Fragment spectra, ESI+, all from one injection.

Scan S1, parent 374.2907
59.037 (7)  60.028 (6)  60.045 (5)[C2H6NO+]
64.933 (4)  74.060 (100)[C3H8NO+]  100.112 (9)[C6H14N+]
155.107 (6)[C9H15O2+]  173.117 (10)[C9H17O3+]  174.149 (26)[C9H20NO2+]
185.152 (6)  187.133 (11)[C10H19O3+]  228.092 (5)
260.185 (20)[C13H26NO4+]  337.006 (6)  374.289 (16)[C20H40NO5+ precursor]
What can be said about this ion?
Ion formula C20H40NO5+; adduct and structure open. This scan alone may not settle the call. Retention 4.5 min.

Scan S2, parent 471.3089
81.070 (7)[C6H9+]  95.086 (6)[C7H11+]  107.085 (12)[C8H11+]
109.101 (13)[C8H13+]  121.065 (6)[C8H9O+]  121.102 (7)
121.917 (6)  162.794 (6)  185.098 (7)
192.016 (7)  233.155 (6)[C15H21O2+]  471.308 (100)[C29H43O5+ precursor]
Best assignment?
Tentative composition C29H43O5+. This scan alone may not settle the call. Retention 4.5 min.
Ranked candidates for C29H42O5 [M+H]+: 14% Camphoratin G, C=C(CCC(C)C1CCC2C3=C(C(=O)CC21C)C1(C)CCC(=O)C(C)C1CC3O)C(C)C(=O)O; 5% CC(=CCCC(C)C1CCC2(C)C3CCC45OCC3(C(=O)CC12C)C4CCC(=O)C5C)C(=O)O; 5% 19alpha-19-Hydroxy-3,11-dioxo-12-ursen-28-oic acid, CC1CCC2(C(=O)O)CCC3C(=CC(=O)C4C3(C)CCC3C(C)(C)C(=O)CCC34C)C2C1(C)O; 76% other

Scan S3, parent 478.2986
380.331 (100)[C27H42N+ (loss of H2O4S)]  398.342 (36)[C27H44NO+ (loss of SO3)]  478.298 (46)[C27H44NO4S+ precursor]
Which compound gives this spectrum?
Tentative composition C27H44NO4S+. Retention 4.5 min.

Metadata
Source given for the study: environmental samples
Acquired on: Q Exactive
Study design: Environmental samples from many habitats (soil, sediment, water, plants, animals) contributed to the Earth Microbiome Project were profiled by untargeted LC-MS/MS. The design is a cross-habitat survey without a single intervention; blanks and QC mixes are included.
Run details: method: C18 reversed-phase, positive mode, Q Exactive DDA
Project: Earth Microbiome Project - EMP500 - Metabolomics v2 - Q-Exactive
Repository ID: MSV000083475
